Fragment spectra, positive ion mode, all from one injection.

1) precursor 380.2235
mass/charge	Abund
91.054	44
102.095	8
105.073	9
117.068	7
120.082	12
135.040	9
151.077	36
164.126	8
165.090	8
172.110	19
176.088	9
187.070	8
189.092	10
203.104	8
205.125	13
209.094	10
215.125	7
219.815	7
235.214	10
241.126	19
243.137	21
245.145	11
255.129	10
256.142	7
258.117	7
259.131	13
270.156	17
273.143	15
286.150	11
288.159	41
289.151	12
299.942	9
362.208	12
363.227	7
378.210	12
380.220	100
Tentatively donepezil, COc1cc2c(cc1OC)C(=O)C(CC1CCN(Cc3ccccc3)CC1)C2 (C24H29NO3, [M+H]+). Class: Piperidines. RT 230 s.
Annotated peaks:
  380.220: precursor
  362.208: C24H28NO2+
  288.159: C17H22NO3+
  259.131: C16H19O3+
  243.137: C16H19O2+
  209.094: C15H13O+
  203.104: C13H15O2+
  189.092: C12H13O2+
  172.110: C12H14N+
  165.090: C10H13O2+
  164.126: C7H18NO3+
  151.077: C9H11O2+
  120.082: C8H10N+
  117.068: C9H9+
  91.054: C7H7+
Structure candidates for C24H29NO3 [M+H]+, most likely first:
  donepezil, COc1cc2c(cc1OC)C(=O)C(CC1CCN(Cc3ccccc3)CC1)C2 0.61
  COc1ccc2c(c1OC)C(=O)C(CC1CCN(Cc3ccccc3)CC1)C2 0.05
  COc1cc2c(cc1OC)C(=O)C(CC1CCCN(Cc3ccccc3)C1)C2 0.04
  something else 0.30

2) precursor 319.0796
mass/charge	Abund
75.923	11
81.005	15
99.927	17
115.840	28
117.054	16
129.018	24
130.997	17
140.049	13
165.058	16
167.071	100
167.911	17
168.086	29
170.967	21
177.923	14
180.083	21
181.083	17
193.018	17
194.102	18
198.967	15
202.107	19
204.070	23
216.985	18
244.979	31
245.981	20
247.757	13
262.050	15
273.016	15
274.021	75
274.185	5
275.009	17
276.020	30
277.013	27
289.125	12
Tentatively Brompheniramine, CN(C)CCC(c1ccc(Br)cc1)c1ccccn1 (C16H19BrN2, [M+H]+). Some main peaks are unassigned, so the spectrum may be mixed. RT 210 s.

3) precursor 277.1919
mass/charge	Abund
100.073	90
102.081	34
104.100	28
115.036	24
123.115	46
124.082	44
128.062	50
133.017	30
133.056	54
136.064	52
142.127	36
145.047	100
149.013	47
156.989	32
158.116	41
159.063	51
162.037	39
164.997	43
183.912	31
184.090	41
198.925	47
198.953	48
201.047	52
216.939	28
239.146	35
Tentative composition C16H25N2O2+. This scan alone may not settle the call. Some main peaks are unassigned, so the spectrum may be mixed. RT 187 s.

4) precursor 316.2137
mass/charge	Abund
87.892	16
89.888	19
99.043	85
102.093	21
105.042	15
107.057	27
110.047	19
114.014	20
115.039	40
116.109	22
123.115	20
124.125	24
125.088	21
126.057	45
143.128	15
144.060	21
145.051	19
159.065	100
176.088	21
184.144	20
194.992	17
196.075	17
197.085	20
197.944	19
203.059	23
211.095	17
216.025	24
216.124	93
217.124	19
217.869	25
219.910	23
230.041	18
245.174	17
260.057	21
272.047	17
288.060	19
C16H30NO5+; most likely C16H29NO5 as [M+H]+. No structure assigned. RT 174 s.

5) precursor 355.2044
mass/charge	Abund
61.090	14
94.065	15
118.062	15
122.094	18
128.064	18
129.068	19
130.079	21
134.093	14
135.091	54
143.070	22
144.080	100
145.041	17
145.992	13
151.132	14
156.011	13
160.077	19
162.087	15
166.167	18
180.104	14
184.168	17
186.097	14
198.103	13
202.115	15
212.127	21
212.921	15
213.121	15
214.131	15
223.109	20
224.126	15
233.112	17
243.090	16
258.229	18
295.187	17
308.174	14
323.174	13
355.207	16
Tentative composition C21H27N2O3+. RT 210 s.
Annotated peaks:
  323.174: C20H23N2O2+
  224.126: C12H18NO3+
  213.121: C10H17N2O3+
  212.127: C11H18NO3+
  184.168: C11H22NO+
  160.077: C10H10NO+
  145.041: C8H5N2O+
  144.080: C10H10N+
  143.070: C7H11O3+
  135.091: C8H11N2+
  129.068: C10H9+
  122.094: C8H12N+
  94.065: C6H8N+

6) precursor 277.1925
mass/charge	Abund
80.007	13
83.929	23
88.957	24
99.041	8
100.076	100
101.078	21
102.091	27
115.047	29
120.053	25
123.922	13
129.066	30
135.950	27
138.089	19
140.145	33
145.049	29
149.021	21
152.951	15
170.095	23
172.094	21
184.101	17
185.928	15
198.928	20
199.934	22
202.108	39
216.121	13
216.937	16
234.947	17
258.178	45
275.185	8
Tentatively Molindone, CCc1c(C)[nH]c2c1C(=O)C(CN1CCOCC1)CC2 (C16H24N2O2, [M+H]+). Some main peaks are unassigned, so the spectrum may be mixed. RT 191 s.

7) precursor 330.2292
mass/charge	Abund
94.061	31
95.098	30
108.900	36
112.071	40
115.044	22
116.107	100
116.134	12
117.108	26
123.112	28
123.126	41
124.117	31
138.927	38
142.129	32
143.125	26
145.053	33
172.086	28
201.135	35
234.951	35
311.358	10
Ion formula C17H32NO5+; adduct and structure open. This scan alone may not settle the call. Some main peaks are unassigned, so the spectrum may be mixed. RT 188 s.

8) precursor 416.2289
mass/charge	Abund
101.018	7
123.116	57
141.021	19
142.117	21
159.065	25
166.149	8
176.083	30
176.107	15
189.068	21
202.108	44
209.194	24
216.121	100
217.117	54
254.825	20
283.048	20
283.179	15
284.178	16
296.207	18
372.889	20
C20H34NO8+; most likely C20H33NO8 as [M+H]+. No structure assigned. This scan alone may not settle the call. RT 189 s.
Annotated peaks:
  296.207: C13H30NO6+
  216.121: C10H18NO4+
  202.108: C9H16NO4+
  189.068: C15H9+
  176.107: C11H14NO+
  159.065: C7H11O4+
  123.116: C9H15+
Structure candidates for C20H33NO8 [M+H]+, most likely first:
  COC(=O)CCC(=O)OCCN1C(C)(C)CC(OC(=O)CCC(=O)O)CC1(C)C (in silico) 0.16
  something else 0.84

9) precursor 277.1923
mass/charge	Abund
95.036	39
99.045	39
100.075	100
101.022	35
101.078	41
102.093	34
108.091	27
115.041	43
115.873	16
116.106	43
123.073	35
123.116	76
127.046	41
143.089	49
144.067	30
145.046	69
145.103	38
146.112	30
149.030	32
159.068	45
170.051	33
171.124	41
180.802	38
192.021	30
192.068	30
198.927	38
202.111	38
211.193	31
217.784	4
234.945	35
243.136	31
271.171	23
Tentatively Molindone, CCc1c(C)[nH]c2c1C(=O)C(CN1CCOCC1)CC2 (C16H24N2O2, [M+H]+). Some main peaks are unassigned, so the spectrum may be mixed. RT 188 s.

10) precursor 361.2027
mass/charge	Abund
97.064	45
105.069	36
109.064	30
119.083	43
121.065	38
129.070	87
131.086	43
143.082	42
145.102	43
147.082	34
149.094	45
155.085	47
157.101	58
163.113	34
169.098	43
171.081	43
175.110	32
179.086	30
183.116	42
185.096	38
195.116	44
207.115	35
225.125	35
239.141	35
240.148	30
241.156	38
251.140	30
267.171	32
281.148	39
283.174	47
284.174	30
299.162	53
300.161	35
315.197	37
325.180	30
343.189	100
C21H29O5+; most likely C21H28O5 as [M+H]+. No structure assigned. RT 230 s.
Annotated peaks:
  343.189: C21H27O4+
  325.180: C21H25O3+
  315.197: C20H27O3+
  299.162: C19H23O3+
  267.171: C19H23O+
  251.140: C18H19O+
  241.156: C17H21O+
  239.141: C17H19O+
  225.125: C16H17O+
  195.116: C15H15+
  185.096: C13H13O+
  183.116: C14H15+
  179.086: C14H11+
  175.110: C12H15O+
  171.081: C12H11O+
  157.101: C12H13+
  155.085: C12H11+
  149.094: C10H13O+
  145.102: C11H13+
  131.086: C10H11+
  129.070: C10H9+
  121.065: C8H9O+
  119.083: C9H11+
  109.064: C7H9O+
  105.069: C8H9+
  97.064: C6H9O+

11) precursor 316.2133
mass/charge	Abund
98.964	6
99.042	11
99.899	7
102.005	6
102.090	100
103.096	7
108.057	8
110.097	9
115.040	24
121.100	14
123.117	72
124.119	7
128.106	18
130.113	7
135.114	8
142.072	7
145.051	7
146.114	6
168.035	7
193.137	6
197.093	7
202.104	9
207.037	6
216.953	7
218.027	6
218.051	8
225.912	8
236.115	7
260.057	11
Tentative composition C16H30NO5+. This scan alone may not settle the call. RT 179 s.
Annotated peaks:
  128.106: C7H14NO+
  123.117: C9H15+
  121.100: C9H13+
  115.040: C5H7O3+
  110.097: C7H12N+
  102.090: C5H12NO+
  99.042: C5H7O2+
Structure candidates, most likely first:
  COC(=O)CCC(=O)OCCN1C(C)(C)CC(O)CC1(C)C as [M+H]+ 0.10
  CCC=CC[N+](C)(CCOC)CCOC(=O)CCC(=O)OC as [M]+ 0.05
  COC(=O)CCC(=O)OCCN1C(C)(C)CCC(O)C1(C)C as [M+H]+ 0.03
  something else 0.82

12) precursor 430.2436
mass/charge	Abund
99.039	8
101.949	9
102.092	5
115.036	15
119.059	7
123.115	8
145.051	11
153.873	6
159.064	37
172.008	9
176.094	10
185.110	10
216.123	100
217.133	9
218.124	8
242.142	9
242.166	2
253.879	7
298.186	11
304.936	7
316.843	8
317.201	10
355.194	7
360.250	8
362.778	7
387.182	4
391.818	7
[M+H]+ of C21H35NO8, probably COC(=O)CCC(=O)OCCN1C(C)(C)CC(OC(=O)CCC(=O)OC)CC1(C)C. RT 205 s.
Annotated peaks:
  298.186: C12H28NO7+
  216.123: C10H18NO4+
  172.008: C2H6NO8+
  159.064: C7H11O4+ (*CCOC(=O)CCC(=O)OC)
  145.051: C6H9O4+ (*COC(=O)CCC(=O)OC)
  123.115: C9H15+
  102.092: C5H12NO+
Structure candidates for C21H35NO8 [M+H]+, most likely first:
  COC(=O)CCC(=O)OCCN1C(C)(C)CC(OC(=O)CCC(=O)OC)CC1(C)C 0.72
  something else 0.28

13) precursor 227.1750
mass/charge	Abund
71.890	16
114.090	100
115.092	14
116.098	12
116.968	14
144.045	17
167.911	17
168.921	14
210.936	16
Ion formula C12H23N2O2+; adduct and structure open. This scan alone may not settle the call. Some main peaks are unassigned, so the spectrum may be mixed. RT 156 s.

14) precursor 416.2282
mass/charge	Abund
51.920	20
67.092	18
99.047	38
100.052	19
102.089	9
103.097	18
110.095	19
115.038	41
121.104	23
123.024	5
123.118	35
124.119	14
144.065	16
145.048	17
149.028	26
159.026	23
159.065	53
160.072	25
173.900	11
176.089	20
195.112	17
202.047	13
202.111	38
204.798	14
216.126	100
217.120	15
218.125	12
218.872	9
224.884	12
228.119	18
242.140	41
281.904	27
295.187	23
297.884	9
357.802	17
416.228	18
Ion formula C20H34NO8+; adduct and structure open. This scan alone may not settle the call. Some main peaks are unassigned, so the spectrum may be mixed. RT 189 s.

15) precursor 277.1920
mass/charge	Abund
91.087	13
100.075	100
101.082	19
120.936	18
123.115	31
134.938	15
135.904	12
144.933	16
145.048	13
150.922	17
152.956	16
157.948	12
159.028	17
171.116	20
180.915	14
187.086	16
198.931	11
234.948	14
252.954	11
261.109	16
[M+H]+ of C16H24N2O2, probably Molindone, CCc1c(C)[nH]c2c1C(=O)C(CN1CCOCC1)CC2. Some main peaks are unassigned, so the spectrum may be mixed. RT 189 s.

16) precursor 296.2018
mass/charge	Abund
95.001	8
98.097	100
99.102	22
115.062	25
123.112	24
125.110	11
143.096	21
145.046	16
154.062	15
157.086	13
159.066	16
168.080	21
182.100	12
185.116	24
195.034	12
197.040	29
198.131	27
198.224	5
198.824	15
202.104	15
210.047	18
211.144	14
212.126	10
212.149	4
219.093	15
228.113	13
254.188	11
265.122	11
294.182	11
Tentative composition C20H26NO+. Some main peaks are unassigned, so the spectrum may be mixed. RT 230 s.

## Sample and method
Acquired on: maXis
Sample: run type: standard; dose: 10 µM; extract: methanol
Project: NIH Pharmacologically Active Library
